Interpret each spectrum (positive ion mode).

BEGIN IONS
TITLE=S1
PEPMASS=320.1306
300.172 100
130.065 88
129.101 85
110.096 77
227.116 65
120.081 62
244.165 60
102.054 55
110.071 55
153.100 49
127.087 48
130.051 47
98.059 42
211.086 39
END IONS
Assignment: Fragments with one fitting formula: 110.096 C7H12N+, 102.054 C4H8NO2+. Eluted at 2.0 min.

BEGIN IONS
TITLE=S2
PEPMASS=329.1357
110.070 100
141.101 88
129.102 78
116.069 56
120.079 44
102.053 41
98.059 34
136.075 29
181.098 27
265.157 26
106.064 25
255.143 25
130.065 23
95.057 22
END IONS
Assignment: Fragments with one fitting formula: 116.069 C5H10NO2+, 102.053 C4H8NO2+. Eluted at 2.0 min.

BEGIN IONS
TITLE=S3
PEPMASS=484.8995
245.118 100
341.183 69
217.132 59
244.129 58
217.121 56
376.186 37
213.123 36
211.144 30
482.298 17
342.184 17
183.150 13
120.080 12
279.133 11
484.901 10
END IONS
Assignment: Not annotated. Eluted at 4.2 min.

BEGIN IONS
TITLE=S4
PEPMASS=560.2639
245.113 100
169.097 44 C8H13N2O2+
141.102 37 C7H13N2O+
120.080 31
560.271 28 C27H38N5O8+ precursor
392.180 17
316.164 15
246.115 11
237.133 11
372.238 11
102.053 10
217.120 10
110.071 9 C5H8N3+
244.131 9 C15H18NO2+
END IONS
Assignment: [M+H]+ of C27H37N5O8; a weak lead is CC(N)C(=O)N1CCCC1C(=O)NC(Cc1ccccc1)C(=O)N1CCCC1C(=O)NC(CCC(=O)O)C(=O)O or something close to it. Eluted at 4.5 min.
Candidates for C27H37N5O8 [M+H]+, with the chance of each: 0.68 CC(N)C(=O)N1CCCC1C(=O)NC(Cc1ccccc1)C(=O)N1CCCC1C(=O)NC(CCC(=O)O)C(=O)O | 0.32 none of these

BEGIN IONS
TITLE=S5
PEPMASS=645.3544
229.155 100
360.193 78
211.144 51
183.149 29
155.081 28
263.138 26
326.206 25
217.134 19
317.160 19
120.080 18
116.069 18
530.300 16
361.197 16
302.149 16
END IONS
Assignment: Fragments with one fitting formula: 116.069 C5H10NO2+. Eluted at 5.6 min.

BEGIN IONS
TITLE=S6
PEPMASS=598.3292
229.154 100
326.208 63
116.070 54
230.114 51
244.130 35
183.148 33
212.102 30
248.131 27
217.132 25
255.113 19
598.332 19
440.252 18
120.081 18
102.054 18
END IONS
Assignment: Fragments with one fitting formula: 116.070 C5H10NO2+, 102.054 C4H8NO2+. Eluted at 5.8 min.

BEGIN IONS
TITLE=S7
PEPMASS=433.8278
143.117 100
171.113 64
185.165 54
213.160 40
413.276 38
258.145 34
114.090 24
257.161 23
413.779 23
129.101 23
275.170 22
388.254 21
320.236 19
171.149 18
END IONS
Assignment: Unassigned. Eluted at 5.9 min.

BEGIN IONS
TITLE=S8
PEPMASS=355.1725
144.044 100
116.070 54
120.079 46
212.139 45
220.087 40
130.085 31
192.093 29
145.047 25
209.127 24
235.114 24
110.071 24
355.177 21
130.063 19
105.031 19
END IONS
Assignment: Fragments with one fitting formula: 116.070 C5H10NO2+. Candidate ion formulas, none certain: C19H23N4O3+ (95% of fragment height). Eluted at 6.1 min.

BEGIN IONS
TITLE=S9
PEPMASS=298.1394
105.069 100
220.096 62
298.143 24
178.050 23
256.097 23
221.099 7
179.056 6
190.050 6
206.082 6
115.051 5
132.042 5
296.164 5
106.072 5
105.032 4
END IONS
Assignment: Candidate ion formulas, none certain: C18H20NO3+ (78% of fragment height). Eluted at 9.0 min.

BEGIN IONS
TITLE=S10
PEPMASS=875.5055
448.244 100
460.247 76
438.259 46
405.202 42
437.195 41
285.242 35
439.279 25
164.007 24
286.244 20
489.080 20
218.076 20 C5H17NO6P+
312.223 20
297.242 18
455.257 17
END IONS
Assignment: Best ion formula, uncertain: C40H81N2O14P2+. This scan alone may not settle the call. Eluted at 9.3 min.

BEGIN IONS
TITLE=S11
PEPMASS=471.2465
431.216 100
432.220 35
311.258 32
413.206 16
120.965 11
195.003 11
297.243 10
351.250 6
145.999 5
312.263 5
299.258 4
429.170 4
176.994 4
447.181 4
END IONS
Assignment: Candidate ion formulas, none certain: C26H35N2O6+ (85% of fragment height). Eluted at 9.9 min.

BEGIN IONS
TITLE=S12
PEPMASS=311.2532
293.250 100
95.084 67 C7H11+
97.100 47 C7H13+
237.186 42 C15H25O2+ loss of C4H10O
223.169 37 C14H23O2+ loss of C5H12O
195.137 36 C12H19O2+ loss of C7H16O
153.092 31 C9H13O2+ loss of C10H22O
107.084 27 C8H11+
136.973 26
111.043 23 C6H7O2+
135.117 23 C10H15+ loss of C9H20O3
294.251 22
121.101 21 C9H13+ loss of C10H22O3
149.132 20 C11H17+ loss of C8H18O3
END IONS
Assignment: Composition C19H35O3+; not identified further. Eluted at 11.6 min.

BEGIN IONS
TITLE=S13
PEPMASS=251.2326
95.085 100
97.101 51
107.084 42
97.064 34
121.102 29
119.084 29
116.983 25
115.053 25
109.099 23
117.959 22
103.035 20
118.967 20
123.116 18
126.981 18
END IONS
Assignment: No confident match or formula. Eluted at 12.9 min.

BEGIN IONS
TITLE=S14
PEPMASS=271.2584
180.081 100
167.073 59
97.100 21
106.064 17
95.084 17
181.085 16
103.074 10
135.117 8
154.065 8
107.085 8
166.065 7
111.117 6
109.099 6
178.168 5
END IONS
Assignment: No confident match or formula. Eluted at 13.8 min.

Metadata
Organism or sample type: Photorhabdus or Xenorhabdus
Instrument: impact
Preparation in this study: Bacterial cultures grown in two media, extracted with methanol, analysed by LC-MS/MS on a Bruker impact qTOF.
Material: bacterial culture extract
Method: Bruker impact qTOF LC-MS/MS
Extract: methanol
Data set: PhotoXeno Thai screen
